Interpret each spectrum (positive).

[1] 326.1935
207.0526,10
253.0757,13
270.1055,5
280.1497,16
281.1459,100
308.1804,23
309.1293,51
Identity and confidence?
The ion is C17H28NO5+. A better scan would help confirm this. Some main peaks are unassigned, so the spectrum may be mixed. tR 9.8 min.

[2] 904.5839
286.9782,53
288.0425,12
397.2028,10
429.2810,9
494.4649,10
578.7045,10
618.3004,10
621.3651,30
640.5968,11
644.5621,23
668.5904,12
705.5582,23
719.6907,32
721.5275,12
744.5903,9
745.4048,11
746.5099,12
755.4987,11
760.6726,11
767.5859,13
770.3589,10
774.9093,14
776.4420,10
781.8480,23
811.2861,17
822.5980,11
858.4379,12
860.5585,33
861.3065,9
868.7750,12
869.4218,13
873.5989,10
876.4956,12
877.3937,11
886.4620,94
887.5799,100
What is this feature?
Best ion formula, uncertain: C47H87NO13P+. Confidence 0.58. tR 9.9 min.
Fragment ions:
887.5799: C47H86NO12P+•
860.5585: C45H83NO12P+
776.4420: C39H69O13P+•
746.5099: C36H77NO12P+
744.5903: C42H82NO9+
721.5275: C46H74O4P+
705.5582: C43H77O7+
640.5968: C43H78NO2+
618.3004: C29H49NO11P+
429.2810: C23H41O7+
397.2028: C17H33O10+
286.9782: C6H8O11P+

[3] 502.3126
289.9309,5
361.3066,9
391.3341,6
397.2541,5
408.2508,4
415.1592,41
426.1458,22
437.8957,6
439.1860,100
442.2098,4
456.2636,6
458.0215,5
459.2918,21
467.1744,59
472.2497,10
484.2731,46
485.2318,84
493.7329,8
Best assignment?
The ion is C29H44NO6+. A better scan would help confirm this. Some main peaks are unassigned, so the spectrum may be mixed. tR 9.9 min.

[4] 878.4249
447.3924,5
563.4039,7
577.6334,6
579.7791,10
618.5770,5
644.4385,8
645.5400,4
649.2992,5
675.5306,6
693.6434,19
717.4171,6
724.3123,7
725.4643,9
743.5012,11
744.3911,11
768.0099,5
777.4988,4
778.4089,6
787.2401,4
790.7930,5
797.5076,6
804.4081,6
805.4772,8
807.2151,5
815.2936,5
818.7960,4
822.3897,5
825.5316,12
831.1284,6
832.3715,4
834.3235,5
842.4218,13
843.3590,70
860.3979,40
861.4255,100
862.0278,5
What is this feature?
Best ion formula, uncertain: C48H64NO14+. This ion alone may not settle the call. tR 10.0 min.

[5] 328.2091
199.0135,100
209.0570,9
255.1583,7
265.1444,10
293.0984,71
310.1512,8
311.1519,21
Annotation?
Best ion formula, uncertain: C17H30NO5+. A better scan would help confirm this. Some main peaks are unassigned, so the spectrum may be mixed. tR 10.1 min.

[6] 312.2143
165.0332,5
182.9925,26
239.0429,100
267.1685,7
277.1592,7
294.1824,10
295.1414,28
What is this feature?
The ion is C17H30NO4+. A better scan would help confirm this. Some main peaks are unassigned, so the spectrum may be mixed. tR 10.4 min.

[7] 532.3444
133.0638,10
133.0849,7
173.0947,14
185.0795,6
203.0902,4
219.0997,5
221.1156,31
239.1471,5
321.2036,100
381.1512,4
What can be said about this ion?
Small ions: 133.0849 C6H13O3+. tR 10.4 min.

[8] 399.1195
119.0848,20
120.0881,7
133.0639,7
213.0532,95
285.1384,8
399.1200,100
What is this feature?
Best ion formula, uncertain: C25H19O5+. Likely class: Benzene and substituted derivatives. Confidence 0.66. tR 10.5 min.
Candidates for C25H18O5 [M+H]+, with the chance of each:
bis[4-(4-hydroxyphenoxy)phenyl]methanone, O=C(c1ccc(Oc2ccc(O)cc2)cc1)c1ccc(Oc2ccc(O)cc2)cc1 (24%)
bis[4-hydroxy-2-(4-hydroxyphenyl)phenyl]methanone, O=C(c1ccc(O)cc1-c1ccc(O)cc1)c1ccc(O)cc1-c1ccc(O)cc1 (9%)
bis[4-(3-hydroxyphenoxy)phenyl]methanone, O=C(c1ccc(Oc2cccc(O)c2)cc1)c1ccc(Oc2cccc(O)c2)cc1 (7%)
bis[4-(2-hydroxyphenoxy)phenyl]methanone, O=C(c1ccc(Oc2ccccc2O)cc1)c1ccc(Oc2ccccc2O)cc1 (5%)
bis[3-hydroxy-2-(4-hydroxyphenyl)phenyl]methanone, O=C(c1cccc(O)c1-c1ccc(O)cc1)c1cccc(O)c1-c1ccc(O)cc1 (4%)
other (51%)
Fragment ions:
399.1200: precursor
213.0532: C13H9O3+
133.0639: C9H9O+
119.0848: C9H11+

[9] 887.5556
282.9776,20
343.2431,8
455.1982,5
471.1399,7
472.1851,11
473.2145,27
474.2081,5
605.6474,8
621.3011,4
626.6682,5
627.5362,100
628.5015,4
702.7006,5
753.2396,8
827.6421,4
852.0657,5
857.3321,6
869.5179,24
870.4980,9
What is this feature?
Best ion formula, uncertain: C47H84O13P+. tR 10.6 min.

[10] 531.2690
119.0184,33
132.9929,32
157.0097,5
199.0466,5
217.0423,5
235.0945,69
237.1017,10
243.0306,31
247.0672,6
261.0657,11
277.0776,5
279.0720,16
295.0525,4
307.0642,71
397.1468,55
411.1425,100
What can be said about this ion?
Best ion formula, uncertain: C33H39O6+. This ion alone may not settle the call. Some main peaks are unassigned, so the spectrum may be mixed. tR 10.6 min.

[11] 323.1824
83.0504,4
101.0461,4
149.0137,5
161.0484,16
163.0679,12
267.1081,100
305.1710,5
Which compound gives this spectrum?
Best ion formula, uncertain: C18H27O5+. A better scan would help confirm this. Some main peaks are unassigned, so the spectrum may be mixed. tR 10.7 min.

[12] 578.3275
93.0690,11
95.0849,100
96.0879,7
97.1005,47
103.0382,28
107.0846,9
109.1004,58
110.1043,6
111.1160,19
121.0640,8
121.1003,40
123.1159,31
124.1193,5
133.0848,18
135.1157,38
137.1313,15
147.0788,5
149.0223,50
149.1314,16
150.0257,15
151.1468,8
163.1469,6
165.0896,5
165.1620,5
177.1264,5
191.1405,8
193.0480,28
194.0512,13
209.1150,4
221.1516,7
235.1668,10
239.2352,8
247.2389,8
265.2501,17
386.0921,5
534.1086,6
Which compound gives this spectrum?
Tentative formulas, best first: C31H48NO9+ 0.83. If C31H48NO9+: fragments: 265.2501 C18H33O+, 239.2352 C16H31O+, 235.1668 C15H23O2+, 221.1516 C14H21O2+, 209.1150 C12H17O3+, 193.0480 C10H9O4+, 177.1264 C12H17O+, 165.1620 C12H21+, 165.0896 C10H13O2+, 163.1469 C12H19+, 151.1468 C11H19+, 149.1314 C11H17+, 149.0223 C8H5O3+, 147.0788 C10H11O+, 137.1313 C10H17+, 135.1157 C10H15+, 123.1159 C9H15+, 121.1003 C9H13+, 121.0640 C8H9O+, 111.1160 C8H15+, 109.1004 C8H13+, 107.0846 C8H11+, 103.0382 C4H7O3+, 97.1005 C7H13+, 95.0849 C7H11+, 93.0690 C7H9+. tR 10.9 min.

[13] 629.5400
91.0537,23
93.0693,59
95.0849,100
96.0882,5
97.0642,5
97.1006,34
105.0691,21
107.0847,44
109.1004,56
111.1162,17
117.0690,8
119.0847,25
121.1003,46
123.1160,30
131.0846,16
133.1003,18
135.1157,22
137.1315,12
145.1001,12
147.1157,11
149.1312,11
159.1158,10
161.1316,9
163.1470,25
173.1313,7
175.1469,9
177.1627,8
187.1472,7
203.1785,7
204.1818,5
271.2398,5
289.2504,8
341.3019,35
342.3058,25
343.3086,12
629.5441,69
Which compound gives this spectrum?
Tentative formulas, best first: C36H73N2O6+ 0.58. If C36H73N2O6+: main product ions: 341.3019 C21H41O3+, 289.2504 C20H33O+, 271.2398 C20H31+, 203.1785 C15H23+, 187.1472 C14H19+, 177.1627 C13H21+, 175.1469 C13H19+, 173.1313 C13H17+, 163.1470 C12H19+, 161.1316 C12H17+, 159.1158 C12H15+, 149.1312 C11H17+, 147.1157 C11H15+, 145.1001 C11H13+, 137.1315 C10H17+, 135.1157 C10H15+, 133.1003 C10H13+, 131.0846 C10H11+, 123.1160 C9H15+, 121.1003 C9H13+, 119.0847 C9H11+, 117.0690 C9H9+, 111.1162 C8H15+, 109.1004 C8H13+, 107.0847 C8H11+, 105.0691 C8H9+, 97.1006 C7H13+, 97.0642 C6H9O+, 95.0849 C7H11+, 93.0693 C7H9+, 91.0537 C7H7+. tR 10.9 min.

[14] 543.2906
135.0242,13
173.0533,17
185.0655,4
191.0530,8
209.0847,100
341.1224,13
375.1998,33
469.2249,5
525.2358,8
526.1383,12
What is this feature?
Best ion formula, uncertain: C31H43O8+. A better scan would help confirm this. Some main peaks are unassigned, so the spectrum may be mixed. tR 11.1 min.

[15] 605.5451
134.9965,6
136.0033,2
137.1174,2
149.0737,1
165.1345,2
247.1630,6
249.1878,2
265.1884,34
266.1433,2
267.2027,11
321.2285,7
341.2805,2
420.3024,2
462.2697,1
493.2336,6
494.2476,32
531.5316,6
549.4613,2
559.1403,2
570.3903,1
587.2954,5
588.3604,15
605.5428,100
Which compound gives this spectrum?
The ion is C39H73O4+. A better scan would help confirm this. tR 11.1 min.

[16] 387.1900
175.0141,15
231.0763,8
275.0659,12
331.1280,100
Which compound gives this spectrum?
Mass differences fit C4H8 to 331.1280. Tentative formulas, best first: C19H32O6P+ 0.56. The first would be C19H31O6P as [M+H]+. If C19H32O6P+: main product ions: 331.1280 C15H24O6P+, 275.0659 C11H16O6P+, 231.0763 C10H16O4P+, 175.0141 C6H8O4P+. tR 11.3 min.

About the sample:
Species: Homo sapiens
Acquired on: LTQ Orbitrap Velos
Preparation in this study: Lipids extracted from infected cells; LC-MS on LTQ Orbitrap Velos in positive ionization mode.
This injection: time: 24 h post-infection; method: lipidomics, positive ionization, LTQ Orbitrap Velos; dose: MOI 5; material: cells; treatment: icSARS-CoV infection; strain: 2B4
Study: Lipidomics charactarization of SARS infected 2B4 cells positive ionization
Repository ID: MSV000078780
